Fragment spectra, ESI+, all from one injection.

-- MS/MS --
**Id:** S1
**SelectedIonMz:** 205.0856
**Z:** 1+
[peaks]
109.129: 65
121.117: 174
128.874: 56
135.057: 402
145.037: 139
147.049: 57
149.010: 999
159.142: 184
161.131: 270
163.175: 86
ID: Ion formula C12H13O3+; adduct and structure open. A better scan would help confirm this. Some main peaks are unassigned, so the spectrum may be mixed. Retention time: 2850 s.

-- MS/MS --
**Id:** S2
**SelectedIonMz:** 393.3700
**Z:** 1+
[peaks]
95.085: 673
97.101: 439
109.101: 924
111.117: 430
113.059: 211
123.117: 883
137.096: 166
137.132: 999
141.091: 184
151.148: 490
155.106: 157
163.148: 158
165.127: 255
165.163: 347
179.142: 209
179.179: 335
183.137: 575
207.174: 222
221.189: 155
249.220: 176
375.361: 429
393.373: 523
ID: Losses from the precursor: H2O to 375.361. Ion formula probably C26H49O2+. Confidence 0.82. Retention time: 2854 s.

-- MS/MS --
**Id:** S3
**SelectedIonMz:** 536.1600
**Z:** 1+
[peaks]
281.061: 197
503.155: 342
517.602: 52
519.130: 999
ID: Reads as siloxane background ion. A better scan would help confirm this. Confidence 0.93. Retention time: 2860 s.

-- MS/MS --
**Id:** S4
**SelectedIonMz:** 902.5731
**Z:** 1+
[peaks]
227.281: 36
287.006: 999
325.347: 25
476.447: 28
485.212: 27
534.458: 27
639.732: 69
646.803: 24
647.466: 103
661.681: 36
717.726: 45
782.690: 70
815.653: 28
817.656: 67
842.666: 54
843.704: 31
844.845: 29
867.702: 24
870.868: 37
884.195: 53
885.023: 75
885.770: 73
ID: Ion formula probably C47H85NO13P+. Confidence 0.59. Retention time: 2879 s.

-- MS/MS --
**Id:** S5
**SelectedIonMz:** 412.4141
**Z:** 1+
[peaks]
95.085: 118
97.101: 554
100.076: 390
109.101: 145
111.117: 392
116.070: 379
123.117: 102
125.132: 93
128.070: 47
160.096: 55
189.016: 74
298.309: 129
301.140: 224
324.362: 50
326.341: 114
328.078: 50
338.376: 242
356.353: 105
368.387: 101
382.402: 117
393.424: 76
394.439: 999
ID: Losses from the precursor: CH2O to 382.402, C4H8 to 356.353. Fragments with one fitting formula: 125.132 C9H17+, 123.117 C9H15+, 116.070 C5H10NO2+, 111.117 C8H15+, 109.101 C8H13+, 97.101 C7H13+, 95.085 C7H11+. Retention time: 2897 s.

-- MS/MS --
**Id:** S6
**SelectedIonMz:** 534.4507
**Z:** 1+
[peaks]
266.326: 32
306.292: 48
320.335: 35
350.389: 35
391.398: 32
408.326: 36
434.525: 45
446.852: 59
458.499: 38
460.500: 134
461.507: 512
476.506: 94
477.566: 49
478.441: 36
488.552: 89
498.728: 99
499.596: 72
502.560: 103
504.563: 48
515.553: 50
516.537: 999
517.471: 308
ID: Ion formula probably C33H60NO4+. A better scan would help confirm this. Retention time: 2902 s.

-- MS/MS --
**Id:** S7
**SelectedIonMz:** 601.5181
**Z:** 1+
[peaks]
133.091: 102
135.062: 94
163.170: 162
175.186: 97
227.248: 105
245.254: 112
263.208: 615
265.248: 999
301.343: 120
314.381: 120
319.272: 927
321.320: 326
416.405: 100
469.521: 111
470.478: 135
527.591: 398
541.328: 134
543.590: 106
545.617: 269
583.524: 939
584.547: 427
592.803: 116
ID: Ion formula probably C39H69O4+. A better scan would help confirm this. Retention time: 2908 s.

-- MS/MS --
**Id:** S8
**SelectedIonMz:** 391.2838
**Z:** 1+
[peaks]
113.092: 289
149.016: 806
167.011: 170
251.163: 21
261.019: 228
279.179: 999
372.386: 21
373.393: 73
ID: Ion formula probably C24H39O4+. A better scan would help confirm this. Some main peaks are unassigned, so the spectrum may be mixed. Retention time: 2910 s.

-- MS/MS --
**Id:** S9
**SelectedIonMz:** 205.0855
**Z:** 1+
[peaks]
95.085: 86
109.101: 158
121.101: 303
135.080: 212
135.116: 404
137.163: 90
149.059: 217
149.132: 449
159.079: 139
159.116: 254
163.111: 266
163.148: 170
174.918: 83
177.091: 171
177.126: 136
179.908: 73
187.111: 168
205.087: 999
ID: Losses from the precursor: CO to 177.091, CH2O2 to 159.079. Ion formula C12H13O3+; adduct and structure open. A better scan would help confirm this. Retention time: 2911 s.

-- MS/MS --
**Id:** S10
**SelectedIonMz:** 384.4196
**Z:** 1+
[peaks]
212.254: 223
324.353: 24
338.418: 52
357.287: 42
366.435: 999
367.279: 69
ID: Ion formula probably C25H54NO+. A better scan would help confirm this. Retention time: 2914 s.

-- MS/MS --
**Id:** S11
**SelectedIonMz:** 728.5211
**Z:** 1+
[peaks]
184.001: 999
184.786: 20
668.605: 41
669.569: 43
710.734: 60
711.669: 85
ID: Tentatively the lipid PC 32:3 (C40H74NO8P, [M+H]+). Confidence 0.51. Retention time: 2921 s.

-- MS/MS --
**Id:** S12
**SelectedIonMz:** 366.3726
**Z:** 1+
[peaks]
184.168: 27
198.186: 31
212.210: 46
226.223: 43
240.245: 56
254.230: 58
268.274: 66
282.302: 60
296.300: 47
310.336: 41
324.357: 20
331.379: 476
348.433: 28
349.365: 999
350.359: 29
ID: Ion formula C24H48NO+; adduct and structure open. A better scan would help confirm this. Some main peaks are unassigned, so the spectrum may be mixed. Retention time: 2929 s.

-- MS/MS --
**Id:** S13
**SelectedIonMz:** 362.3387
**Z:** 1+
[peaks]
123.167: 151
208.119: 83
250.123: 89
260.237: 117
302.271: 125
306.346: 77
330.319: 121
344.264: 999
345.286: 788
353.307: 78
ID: Ion formula probably C24H44NO+. A better scan would help confirm this. Retention time: 2935 s.

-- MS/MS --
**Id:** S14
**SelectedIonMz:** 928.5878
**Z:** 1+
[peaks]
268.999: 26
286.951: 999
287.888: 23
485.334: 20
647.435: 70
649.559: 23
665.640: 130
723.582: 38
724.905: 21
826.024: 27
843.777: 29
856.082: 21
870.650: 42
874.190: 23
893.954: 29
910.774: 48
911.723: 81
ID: Ion formula probably C49H87NO13P+. A better scan would help confirm this. Some main peaks are unassigned, so the spectrum may be mixed. Retention time: 2938 s.

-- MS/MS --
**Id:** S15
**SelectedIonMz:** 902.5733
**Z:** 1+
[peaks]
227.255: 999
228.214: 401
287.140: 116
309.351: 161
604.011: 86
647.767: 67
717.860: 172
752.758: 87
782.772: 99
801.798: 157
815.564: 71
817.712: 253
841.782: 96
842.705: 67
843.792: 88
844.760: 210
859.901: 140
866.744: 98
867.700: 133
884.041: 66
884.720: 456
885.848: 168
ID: Ion formula probably C47H85NO13P+. This ion alone may not settle the call. Some main peaks are unassigned, so the spectrum may be mixed. Retention time: 2942 s.

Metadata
Sample origin: Homo sapiens
Instrument: LTQ Orbitrap Velos
Time: 0 h
Treatment: icMERS-CoV infection
Method: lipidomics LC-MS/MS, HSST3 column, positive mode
Material: primary lung fibroblasts
Study: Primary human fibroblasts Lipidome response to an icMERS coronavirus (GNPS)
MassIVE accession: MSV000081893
